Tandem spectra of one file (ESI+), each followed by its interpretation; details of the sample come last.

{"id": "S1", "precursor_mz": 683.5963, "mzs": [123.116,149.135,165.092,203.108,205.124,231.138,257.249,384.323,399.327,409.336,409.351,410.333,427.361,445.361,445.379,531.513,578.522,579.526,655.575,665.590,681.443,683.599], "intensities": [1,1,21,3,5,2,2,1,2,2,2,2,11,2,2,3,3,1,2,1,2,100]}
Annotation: Tentative composition C45H79O4+. This scan alone may not settle the call. tR 694 s.
Fragment ions: 165.092 C10H13O2+; 203.108 C13H15O2+; 205.124 C13H17O2+; 231.138 C15H19O2+; 257.249 C16H33O2+; 399.327 C27H43O2+; 427.361 C29H47O2+; 531.513 C36H67O2+; 665.590 C45H77O3+; 683.599 precursor

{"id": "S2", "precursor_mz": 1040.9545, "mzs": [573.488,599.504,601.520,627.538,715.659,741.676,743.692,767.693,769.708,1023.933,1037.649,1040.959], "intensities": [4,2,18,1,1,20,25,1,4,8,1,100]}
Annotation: Tentative composition C67H126NO6+. tR 698 s.
Fragment ions: 573.488 C37H65O4+; 599.504 C39H67O4+; 601.520 C39H69O4+; 627.538 C41H71O4+; 715.659 C47H87O4+; 741.676 C49H89O4+; 743.692 C49H91O4+; 767.693 C51H91O4+; 769.708 C51H93O4+; 1023.933 C67H123O6+; 1040.959 precursor

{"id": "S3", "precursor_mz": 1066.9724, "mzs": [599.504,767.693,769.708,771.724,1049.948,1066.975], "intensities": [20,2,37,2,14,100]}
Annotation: Tentative composition C69H128NO6+. tR 701 s.
Fragment ions: 599.504 C39H67O4+; 767.693 C51H91O4+; 769.708 C51H93O4+; 771.724 C51H95O4+; 1049.948 C69H125O6+; 1066.975 precursor

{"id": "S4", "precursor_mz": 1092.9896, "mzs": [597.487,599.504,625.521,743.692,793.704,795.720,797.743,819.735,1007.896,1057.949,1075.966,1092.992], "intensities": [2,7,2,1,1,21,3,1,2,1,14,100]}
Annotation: Composition C71H130NO6+; not identified further. tR 704 s.

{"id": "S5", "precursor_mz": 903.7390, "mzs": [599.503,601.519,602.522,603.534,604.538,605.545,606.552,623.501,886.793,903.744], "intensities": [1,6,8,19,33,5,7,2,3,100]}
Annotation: Composition C57H100NaO6+; not identified further. Another ion of the same compound would help confirm this. tR 705 s.

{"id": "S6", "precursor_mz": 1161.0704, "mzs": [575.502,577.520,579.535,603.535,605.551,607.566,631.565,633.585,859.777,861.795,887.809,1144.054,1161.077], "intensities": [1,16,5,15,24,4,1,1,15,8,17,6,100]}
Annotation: Tentative composition C73H142NO8+. tR 706 s.

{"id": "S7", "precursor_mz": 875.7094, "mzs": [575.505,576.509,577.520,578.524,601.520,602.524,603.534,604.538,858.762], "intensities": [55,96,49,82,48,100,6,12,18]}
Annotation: Tentative composition C55H96NaO6+. tR 710 s.

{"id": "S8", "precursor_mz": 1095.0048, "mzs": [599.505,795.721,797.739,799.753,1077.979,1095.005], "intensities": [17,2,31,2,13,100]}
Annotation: Tentative composition C71H132NO6+. tR 721 s.
Fragment ions: 795.721 C53H95O4+; 797.739 C53H97O4+; 799.753 C53H99O4+; 1077.979 C71H129O6+; 1095.005 precursor

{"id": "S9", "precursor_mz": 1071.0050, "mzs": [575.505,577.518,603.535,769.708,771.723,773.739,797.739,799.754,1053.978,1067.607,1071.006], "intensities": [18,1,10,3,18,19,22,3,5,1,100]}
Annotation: Tentative composition C69H132NO6+. tR 731 s.
Fragment ions: 603.535 C39H71O4+; 769.708 C51H93O4+; 771.723 C51H95O4+; 773.739 C51H97O4+; 797.739 C53H97O4+; 799.754 C53H99O4+; 1053.978 C69H129O6+; 1071.006 precursor

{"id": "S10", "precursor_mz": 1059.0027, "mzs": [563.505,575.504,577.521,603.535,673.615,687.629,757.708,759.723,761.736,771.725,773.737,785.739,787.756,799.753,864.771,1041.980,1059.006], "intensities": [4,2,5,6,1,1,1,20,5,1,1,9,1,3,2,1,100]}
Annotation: C68H132NO6+; most likely C68H128O6 as [M+NH4]+. No structure assigned. tR 741 s.
Fragment ions: 603.535 C39H71O4+; 673.615 C44H81O4+; 687.629 C45H83O4+; 757.708 C50H93O4+; 759.723 C50H95O4+; 761.736 C50H97O4+; 771.725 C51H95O4+; 773.737 C51H97O4+; 785.739 C52H97O4+; 787.756 C52H99O4+; 799.753 C53H99O4+; 1041.980 C68H129O6+; 1059.006 precursor

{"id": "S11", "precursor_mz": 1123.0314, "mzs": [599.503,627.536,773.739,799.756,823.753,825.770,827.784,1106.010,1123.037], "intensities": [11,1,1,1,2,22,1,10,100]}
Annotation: Tentative composition C73H136NO6+. tR 744 s.
Fragment ions: 627.536 C41H71O4+; 773.739 C51H97O4+; 799.756 C53H99O4+; 823.753 C55H99O4+; 825.770 C55H101O4+; 827.784 C55H103O4+; 1106.010 C73H133O6+; 1123.037 precursor

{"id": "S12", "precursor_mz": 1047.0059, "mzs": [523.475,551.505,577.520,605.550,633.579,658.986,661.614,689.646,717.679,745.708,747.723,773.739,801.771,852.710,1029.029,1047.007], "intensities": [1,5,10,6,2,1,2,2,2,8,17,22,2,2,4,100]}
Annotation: C67H132NO6+; most likely C67H128O6 as [M+NH4]+. No structure assigned. tR 750 s.
Fragment ions: 577.520 C37H69O4+; 605.550 C39H73O4+; 661.614 C43H81O4+; 689.646 C45H85O4+; 717.679 C47H89O4+; 745.708 C49H93O4+; 747.723 C49H95O4+; 773.739 C51H97O4+; 801.771 C53H101O4+; 1047.007 precursor

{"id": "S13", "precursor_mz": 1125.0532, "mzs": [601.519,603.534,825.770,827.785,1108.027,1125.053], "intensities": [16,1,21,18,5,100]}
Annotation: Tentative composition C73H138NO6+. tR 759 s.
Fragment ions: 825.770 C55H101O4+; 827.785 C55H103O4+; 1108.027 C73H135O6+; 1125.053 precursor

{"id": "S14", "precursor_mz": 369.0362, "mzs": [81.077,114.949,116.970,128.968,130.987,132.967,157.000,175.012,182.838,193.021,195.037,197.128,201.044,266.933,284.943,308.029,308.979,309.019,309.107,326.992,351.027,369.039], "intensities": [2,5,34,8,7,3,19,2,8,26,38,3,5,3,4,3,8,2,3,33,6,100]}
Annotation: Ranked ion formulas (unconfirmed): C15H14FN2O4S2+, score 0.57. Top candidate: [M+H]+ of C15H13FN2O4S2. If C15H14FN2O4S2+: main product ions: 351.027 C15H12FN2O3S2+, 326.992 C12H8FN2O4S2+, 309.019 C13H10FN2O2S2+, 128.968 CH5O3S2+. Precursor loses H2O to 351.027, C3H6 to 326.992. tR 779 s.

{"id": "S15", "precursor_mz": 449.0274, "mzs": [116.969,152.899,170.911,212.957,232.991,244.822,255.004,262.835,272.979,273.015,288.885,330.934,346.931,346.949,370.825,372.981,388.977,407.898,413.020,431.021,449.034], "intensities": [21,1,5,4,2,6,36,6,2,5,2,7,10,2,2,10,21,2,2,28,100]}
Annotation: Reads as inorganic or metal-containing ion. tR 781 s.

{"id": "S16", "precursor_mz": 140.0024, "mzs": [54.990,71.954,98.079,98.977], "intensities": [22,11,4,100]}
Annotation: Reads as inorganic or metal-containing ion. tR 788 s.

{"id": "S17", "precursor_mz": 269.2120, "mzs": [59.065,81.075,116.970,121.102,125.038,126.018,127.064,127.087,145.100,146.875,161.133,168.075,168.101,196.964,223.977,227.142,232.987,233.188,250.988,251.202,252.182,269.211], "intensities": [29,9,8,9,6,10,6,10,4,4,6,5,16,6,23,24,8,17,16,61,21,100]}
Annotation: Tentative composition C16H29O3+. tR 822 s.

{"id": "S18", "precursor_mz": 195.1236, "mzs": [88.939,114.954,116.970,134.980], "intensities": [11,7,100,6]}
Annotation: Reads as inorganic or metal-containing ion. tR 837 s.

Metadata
Organism listed for the study: Homo sapiens/Rattus norvegicus
Method: QTOF positive mode
Data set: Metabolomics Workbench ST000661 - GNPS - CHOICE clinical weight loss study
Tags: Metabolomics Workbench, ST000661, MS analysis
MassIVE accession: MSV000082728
